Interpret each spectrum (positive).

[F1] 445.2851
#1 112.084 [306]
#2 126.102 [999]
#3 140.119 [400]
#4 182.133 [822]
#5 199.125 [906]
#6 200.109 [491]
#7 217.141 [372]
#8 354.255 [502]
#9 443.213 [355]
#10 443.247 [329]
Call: Formula: undetermined. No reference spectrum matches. Eluted at 3.7 min.

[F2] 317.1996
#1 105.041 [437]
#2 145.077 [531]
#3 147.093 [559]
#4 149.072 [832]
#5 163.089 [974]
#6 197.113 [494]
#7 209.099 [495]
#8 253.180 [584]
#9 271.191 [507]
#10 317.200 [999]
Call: Formula: undetermined. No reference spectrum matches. Eluted at 3.7 min.

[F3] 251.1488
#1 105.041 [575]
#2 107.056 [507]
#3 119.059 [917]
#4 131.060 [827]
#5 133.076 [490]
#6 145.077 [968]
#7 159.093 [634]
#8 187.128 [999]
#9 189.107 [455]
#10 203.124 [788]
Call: Low-mass fragments fit 133.076 C8H9N2+, 131.060 C8H7N2+. Formula: undetermined. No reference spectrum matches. Eluted at 3.7 min.

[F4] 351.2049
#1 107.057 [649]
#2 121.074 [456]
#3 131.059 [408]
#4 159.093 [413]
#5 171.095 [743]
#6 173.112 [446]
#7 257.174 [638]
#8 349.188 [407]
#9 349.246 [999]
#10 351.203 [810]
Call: Formula: undetermined. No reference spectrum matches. Eluted at 3.7 min.

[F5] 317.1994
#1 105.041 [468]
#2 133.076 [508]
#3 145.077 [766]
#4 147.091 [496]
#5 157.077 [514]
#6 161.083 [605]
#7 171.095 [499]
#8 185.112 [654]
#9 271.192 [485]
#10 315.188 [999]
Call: Low-mass fragments fit 147.091 C9H11N2+, 133.076 C8H9N2+. Formula: undetermined. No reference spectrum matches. Eluted at 3.7 min.

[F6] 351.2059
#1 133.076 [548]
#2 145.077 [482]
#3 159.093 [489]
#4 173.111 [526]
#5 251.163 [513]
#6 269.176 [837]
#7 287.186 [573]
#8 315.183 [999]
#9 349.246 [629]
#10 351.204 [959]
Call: Neutral losses: 2 H2O to 315.183. Low-mass fragments fit 133.076 C8H9N2+. Formula: undetermined. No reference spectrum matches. Eluted at 3.8 min.

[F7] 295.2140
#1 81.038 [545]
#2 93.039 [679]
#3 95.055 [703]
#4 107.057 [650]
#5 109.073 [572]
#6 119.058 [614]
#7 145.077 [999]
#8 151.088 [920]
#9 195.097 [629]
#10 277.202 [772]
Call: Neutral losses: H2O to 277.202. Formula: undetermined. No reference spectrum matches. Eluted at 3.8 min.

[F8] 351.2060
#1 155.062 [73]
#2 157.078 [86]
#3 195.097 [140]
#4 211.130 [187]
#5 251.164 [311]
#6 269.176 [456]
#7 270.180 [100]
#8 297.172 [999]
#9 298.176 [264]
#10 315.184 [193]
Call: Neutral losses: 2 H2O to 315.184, 3 H2O to 297.172. Formula: undetermined. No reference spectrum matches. Eluted at 3.9 min.

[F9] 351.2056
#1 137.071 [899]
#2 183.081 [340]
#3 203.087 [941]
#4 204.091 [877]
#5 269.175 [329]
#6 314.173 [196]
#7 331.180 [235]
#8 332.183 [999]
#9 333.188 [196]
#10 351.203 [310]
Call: Low-mass fragments fit 137.071 C7H9N2O+. Formula: undetermined. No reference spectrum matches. Eluted at 4.0 min.

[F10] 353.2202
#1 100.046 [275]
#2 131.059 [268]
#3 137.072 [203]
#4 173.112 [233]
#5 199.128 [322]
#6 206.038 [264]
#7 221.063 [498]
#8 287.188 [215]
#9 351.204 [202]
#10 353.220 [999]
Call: Best ion formula, uncertain: C20H30N2NaO2+. A better scan would help confirm this. Eluted at 4.0 min.

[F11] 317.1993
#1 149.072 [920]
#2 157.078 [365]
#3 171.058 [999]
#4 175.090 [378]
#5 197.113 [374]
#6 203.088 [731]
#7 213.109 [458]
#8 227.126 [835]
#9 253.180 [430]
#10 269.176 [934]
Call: Formula: undetermined. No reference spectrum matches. Eluted at 4.0 min.

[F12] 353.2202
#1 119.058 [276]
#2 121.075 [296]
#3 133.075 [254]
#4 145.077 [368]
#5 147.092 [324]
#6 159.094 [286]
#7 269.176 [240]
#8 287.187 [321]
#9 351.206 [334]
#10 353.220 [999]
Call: Best ion formula, uncertain: C20H30N2NaO2+. A better scan would help confirm this. Eluted at 4.0 min.

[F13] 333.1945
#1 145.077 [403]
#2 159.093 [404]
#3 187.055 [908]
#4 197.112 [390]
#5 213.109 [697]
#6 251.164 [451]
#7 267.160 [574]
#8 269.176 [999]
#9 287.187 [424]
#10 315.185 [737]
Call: Neutral losses: CH2O2 to 287.187. Formula: undetermined. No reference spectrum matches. Eluted at 4.0 min.

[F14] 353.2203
#1 107.057 [39]
#2 109.073 [38] "C4H10N2Na+"
#3 121.075 [86]
#4 147.092 [45] "C9H11N2+"
#5 159.094 [47]
#6 271.192 [44]
#7 273.170 [41] "C15H24NNaO2+•"
#8 335.208 [127] "C20H28N2NaO+ (H2O lost)"
#9 351.202 [38]
#10 353.220 [999] "precursor"
Call: Best ion formula, uncertain: C20H30N2NaO2+. A better scan would help confirm this. Confidence 0.77. Eluted at 4.1 min.

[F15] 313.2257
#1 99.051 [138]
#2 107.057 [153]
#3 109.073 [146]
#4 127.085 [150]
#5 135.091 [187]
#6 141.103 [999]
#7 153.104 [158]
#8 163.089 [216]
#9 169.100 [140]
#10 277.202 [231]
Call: Low-mass fragments fit 169.100 C13H13+, 141.103 C7H13N2O+, 135.091 C8H11N2+. Formula: undetermined. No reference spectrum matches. Eluted at 4.1 min.

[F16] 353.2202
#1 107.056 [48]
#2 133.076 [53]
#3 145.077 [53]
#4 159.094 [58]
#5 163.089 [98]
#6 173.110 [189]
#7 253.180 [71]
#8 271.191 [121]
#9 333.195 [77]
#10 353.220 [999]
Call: Best ion formula, uncertain: C20H30N2NaO2+. A better scan would help confirm this. Eluted at 4.1 min.

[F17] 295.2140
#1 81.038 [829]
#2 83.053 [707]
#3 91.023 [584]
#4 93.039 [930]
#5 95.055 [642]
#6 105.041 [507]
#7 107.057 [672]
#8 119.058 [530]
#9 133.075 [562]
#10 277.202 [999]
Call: Neutral losses: H2O to 277.202. Low-mass fragments fit 133.075 C8H9N2+. Formula: undetermined. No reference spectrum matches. Eluted at 4.1 min.

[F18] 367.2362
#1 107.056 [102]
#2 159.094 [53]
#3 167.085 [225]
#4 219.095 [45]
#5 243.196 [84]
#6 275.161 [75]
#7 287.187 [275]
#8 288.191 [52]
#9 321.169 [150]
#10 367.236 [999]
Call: Formula: undetermined. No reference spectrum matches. Eluted at 4.2 min.

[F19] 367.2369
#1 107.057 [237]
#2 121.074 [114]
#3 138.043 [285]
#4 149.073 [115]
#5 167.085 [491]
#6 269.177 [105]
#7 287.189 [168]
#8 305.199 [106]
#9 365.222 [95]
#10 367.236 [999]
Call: Formula: undetermined. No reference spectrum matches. Eluted at 4.2 min.

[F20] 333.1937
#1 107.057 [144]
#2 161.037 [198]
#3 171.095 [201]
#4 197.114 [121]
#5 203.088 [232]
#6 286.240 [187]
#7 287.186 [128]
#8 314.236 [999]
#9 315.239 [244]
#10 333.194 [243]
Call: Neutral losses: CH2O2 to 287.186. Formula: undetermined. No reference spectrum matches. Eluted at 4.2 min.

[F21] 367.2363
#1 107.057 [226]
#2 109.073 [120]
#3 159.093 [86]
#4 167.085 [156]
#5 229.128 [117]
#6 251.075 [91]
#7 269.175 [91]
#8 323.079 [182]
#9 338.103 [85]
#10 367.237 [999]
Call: Formula: undetermined. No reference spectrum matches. Eluted at 4.3 min.

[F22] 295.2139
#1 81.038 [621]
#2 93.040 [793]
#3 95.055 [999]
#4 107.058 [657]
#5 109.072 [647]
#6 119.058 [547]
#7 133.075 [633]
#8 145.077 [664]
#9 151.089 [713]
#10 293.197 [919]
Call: Low-mass fragments fit 133.075 C8H9N2+. Formula: undetermined. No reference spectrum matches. Eluted at 4.3 min.

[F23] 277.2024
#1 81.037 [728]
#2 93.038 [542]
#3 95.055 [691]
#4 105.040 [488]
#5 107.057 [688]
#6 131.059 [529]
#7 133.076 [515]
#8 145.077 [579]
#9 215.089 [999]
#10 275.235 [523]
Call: Low-mass fragments fit 133.076 C8H9N2+. Formula: undetermined. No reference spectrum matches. Eluted at 4.3 min.

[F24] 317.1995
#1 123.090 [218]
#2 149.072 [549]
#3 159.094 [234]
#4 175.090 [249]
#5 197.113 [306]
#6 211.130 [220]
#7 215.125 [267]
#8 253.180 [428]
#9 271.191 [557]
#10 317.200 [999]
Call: Formula: undetermined. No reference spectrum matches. Eluted at 4.3 min.

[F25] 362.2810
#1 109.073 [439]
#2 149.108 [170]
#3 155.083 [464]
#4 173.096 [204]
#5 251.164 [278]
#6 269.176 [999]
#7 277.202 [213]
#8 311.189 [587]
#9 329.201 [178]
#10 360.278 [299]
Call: Formula: undetermined. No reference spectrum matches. Eluted at 4.3 min.

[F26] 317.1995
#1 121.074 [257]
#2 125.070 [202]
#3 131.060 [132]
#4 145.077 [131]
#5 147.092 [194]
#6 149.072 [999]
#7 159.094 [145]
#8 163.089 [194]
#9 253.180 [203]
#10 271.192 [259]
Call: Low-mass fragments fit 131.060 C8H7N2+. Formula: undetermined. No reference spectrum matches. Eluted at 4.3 min.

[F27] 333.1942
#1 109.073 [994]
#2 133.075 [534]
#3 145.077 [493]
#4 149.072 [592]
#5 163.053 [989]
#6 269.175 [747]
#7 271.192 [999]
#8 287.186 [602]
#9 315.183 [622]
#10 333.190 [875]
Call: Neutral losses: H2O to 315.183. Low-mass fragments fit 133.075 C8H9N2+. Formula: undetermined. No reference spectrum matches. Eluted at 4.3 min.

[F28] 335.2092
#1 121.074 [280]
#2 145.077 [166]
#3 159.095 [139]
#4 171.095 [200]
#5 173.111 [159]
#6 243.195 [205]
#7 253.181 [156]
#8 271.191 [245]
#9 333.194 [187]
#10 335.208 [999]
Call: Ranked ion formulas (unconfirmed): C17H27N4O3+, score 0.18. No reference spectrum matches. Eluted at 4.4 min.

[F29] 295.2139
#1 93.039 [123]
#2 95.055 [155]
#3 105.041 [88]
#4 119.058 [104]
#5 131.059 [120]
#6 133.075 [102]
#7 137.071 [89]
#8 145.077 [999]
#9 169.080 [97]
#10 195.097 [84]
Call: Low-mass fragments fit 133.075 C8H9N2+. Ranked ion formulas (unconfirmed): C15H27N4O2+, score 0.09. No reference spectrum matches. Eluted at 4.4 min.

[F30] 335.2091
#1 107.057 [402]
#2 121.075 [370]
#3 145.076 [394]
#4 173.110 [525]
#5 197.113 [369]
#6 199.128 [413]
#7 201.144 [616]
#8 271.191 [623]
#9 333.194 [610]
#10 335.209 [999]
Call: Neutral losses: CH2O2 + H2O to 271.191. Low-mass fragments fit 145.076 C9H9N2+. Formula: undetermined. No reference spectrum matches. Eluted at 4.4 min.

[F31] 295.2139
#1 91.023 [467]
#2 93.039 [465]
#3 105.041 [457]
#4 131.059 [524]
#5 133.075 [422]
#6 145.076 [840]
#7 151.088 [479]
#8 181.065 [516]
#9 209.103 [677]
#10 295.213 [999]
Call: Low-mass fragments fit 145.076 C9H9N2+, 133.075 C8H9N2+. Formula: undetermined. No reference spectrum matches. Eluted at 4.4 min.

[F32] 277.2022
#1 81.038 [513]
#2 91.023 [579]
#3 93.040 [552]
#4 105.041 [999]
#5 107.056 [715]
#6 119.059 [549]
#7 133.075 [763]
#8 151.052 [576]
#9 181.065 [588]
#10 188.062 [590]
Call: Low-mass fragments fit 133.075 C8H9N2+. Formula: undetermined. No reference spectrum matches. Eluted at 4.4 min.

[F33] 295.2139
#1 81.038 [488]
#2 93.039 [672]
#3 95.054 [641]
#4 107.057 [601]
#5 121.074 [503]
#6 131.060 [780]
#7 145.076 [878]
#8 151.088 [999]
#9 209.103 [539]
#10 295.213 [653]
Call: Low-mass fragments fit 145.076 C9H9N2+, 131.060 C8H7N2+. Formula: undetermined. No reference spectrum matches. Eluted at 4.4 min.

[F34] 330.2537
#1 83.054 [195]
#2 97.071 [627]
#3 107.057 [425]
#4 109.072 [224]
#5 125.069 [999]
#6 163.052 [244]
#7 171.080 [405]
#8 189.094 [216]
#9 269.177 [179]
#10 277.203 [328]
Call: Formula: undetermined. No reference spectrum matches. Eluted at 4.4 min.

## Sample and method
Sample origin: Asterophora lycoperdoides
MS platform: impact HD
Material: mushroom fruiting body tissue
Setting: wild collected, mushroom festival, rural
Extract: methanol
Title: Mount Pisgah Mushrooms 2019 Samples
